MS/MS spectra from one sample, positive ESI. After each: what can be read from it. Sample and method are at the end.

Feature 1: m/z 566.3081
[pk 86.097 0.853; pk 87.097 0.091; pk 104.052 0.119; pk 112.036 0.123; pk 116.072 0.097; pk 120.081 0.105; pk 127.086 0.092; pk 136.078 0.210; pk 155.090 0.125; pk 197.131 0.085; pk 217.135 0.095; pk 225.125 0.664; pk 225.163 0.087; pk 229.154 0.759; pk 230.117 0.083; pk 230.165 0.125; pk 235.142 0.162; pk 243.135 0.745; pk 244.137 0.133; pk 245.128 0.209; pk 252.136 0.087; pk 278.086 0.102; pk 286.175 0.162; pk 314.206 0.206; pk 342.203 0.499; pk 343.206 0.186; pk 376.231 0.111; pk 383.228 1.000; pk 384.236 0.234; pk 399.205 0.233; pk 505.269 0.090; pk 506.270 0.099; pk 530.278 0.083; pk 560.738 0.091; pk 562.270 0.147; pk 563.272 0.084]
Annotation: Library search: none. Formula: undetermined. Small ions: 120.081 C8H10N+, 86.097 C5H12N+. Commonly read as 86.097 (leucine or isoleucine immonium), though other structures fit. RT 186 s.

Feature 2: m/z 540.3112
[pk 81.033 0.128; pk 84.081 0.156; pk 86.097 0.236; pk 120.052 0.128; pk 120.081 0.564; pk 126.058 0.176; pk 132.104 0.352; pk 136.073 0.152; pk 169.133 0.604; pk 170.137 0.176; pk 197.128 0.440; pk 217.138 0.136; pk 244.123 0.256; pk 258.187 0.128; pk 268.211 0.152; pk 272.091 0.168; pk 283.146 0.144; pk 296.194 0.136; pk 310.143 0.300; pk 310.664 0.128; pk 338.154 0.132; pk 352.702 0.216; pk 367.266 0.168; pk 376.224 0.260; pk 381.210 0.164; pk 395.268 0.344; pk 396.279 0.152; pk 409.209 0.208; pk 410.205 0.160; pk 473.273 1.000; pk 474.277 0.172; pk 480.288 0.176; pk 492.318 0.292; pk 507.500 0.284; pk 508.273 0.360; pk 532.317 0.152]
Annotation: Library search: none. Formula: undetermined. Mass differences fit C2H4O2 to 480.288. Small ions: 120.081 C8H10N+, 86.097 C5H12N+, 84.081 C5H10N+. Commonly read as 120.081 (phenylalanine immonium), 86.097 (leucine or isoleucine immonium), 84.081 (lysine or pipecolate immonium), though other structures fit. RT 186 s.

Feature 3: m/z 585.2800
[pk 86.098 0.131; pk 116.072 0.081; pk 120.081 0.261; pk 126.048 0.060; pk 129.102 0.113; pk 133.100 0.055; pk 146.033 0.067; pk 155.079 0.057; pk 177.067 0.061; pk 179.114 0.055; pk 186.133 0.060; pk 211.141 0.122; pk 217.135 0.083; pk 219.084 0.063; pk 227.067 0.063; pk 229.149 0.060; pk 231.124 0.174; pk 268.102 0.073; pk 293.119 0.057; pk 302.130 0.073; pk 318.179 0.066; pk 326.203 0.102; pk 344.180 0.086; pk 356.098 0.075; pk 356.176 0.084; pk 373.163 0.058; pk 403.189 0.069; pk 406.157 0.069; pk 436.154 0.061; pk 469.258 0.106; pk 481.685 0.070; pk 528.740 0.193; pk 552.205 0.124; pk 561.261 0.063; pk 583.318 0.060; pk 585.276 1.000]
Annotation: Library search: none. Formula: undetermined. Small ions: 120.081 C8H10N+. Commonly read as 120.081 (phenylalanine immonium), though other structures fit. RT 185 s.

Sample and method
Source given for the study: Homo sapiens
Mass spectrometer: maXis
Material: culture supernatant
Strain: Peptostreptococcaceae sp. AS15
Method: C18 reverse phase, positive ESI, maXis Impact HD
Extract: SPE, 100% methanol elution
Medium: reinforced clostridial medium
Setting: anaerobic
Project: HMP cultures full set
MassIVE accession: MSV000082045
